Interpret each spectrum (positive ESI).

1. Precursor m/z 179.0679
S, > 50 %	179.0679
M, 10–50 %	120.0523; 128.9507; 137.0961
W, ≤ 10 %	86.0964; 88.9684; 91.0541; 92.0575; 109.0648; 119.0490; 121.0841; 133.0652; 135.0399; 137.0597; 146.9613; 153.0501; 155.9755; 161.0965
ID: Low-mass fragments fit 137.0597 C8H9O2+, 109.0648 C7H9O+. No formula scored well. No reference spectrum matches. RT 1.6 min.

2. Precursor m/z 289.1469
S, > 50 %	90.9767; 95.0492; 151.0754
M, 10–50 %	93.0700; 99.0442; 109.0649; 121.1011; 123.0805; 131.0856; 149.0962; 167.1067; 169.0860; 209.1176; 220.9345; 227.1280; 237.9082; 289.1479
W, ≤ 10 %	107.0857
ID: Low-mass fragments fit 167.1067 C10H15O2+, 95.0492 C6H7O+, 93.0700 C7H9+. No formula scored well. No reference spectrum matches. RT 1.7 min.

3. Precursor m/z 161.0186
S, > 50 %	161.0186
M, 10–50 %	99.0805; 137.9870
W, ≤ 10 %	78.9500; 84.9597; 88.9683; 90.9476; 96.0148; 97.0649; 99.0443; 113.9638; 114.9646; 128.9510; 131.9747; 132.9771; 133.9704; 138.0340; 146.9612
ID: No formula scored well. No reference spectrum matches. RT 1.4 min.

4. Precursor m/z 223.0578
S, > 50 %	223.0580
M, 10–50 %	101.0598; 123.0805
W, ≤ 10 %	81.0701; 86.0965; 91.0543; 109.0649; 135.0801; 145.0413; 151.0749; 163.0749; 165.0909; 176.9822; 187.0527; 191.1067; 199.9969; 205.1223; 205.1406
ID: Low-mass fragments fit 109.0649 C7H9O+, 101.0598 C5H9O2+, 91.0543 C7H7+. Commonly read as 91.0543 (benzyl or tropylium), though other structures fit. No formula scored well. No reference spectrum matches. RT 1.9 min.

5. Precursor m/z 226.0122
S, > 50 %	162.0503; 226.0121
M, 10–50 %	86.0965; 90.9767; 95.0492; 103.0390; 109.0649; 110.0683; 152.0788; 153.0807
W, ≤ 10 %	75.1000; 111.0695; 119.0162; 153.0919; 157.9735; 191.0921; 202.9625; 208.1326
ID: Low-mass fragments fit 103.0390 C4H7O3+. No formula scored well. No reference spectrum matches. RT 1.6 min.

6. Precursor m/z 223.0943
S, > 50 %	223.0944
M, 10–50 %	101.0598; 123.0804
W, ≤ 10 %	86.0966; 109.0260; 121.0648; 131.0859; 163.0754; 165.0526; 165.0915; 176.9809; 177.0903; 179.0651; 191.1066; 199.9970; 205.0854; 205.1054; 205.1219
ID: Tentative composition C10H16NaO4+. This ion alone may not settle the call. RT 1.7 min.

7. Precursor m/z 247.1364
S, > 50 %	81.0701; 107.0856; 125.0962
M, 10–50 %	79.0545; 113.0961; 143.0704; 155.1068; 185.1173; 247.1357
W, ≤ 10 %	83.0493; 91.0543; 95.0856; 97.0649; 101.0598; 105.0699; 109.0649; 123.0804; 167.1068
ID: Ranked ion formulas (unconfirmed): C12H23O3S+ (score 0.82, explains 98%). Top candidate: [M+H]+ of C12H22O3S. Under C12H23O3S+: peaks explained: 185.1173 C10H17O3+, 155.1068 C9H15O2+, 107.0856 C8H11+, 81.0701 C6H9+. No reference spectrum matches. RT 1.8 min.

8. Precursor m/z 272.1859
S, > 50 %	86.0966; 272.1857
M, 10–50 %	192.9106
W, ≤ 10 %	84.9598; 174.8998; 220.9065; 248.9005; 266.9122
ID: Tentative composition C14H26NO4+. The call may need more than this one scan. RT 1.5 min.

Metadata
Instrument: Q Exactive
Sample: run type: blank
Title: DOM - Patagonia Fjord
Tags: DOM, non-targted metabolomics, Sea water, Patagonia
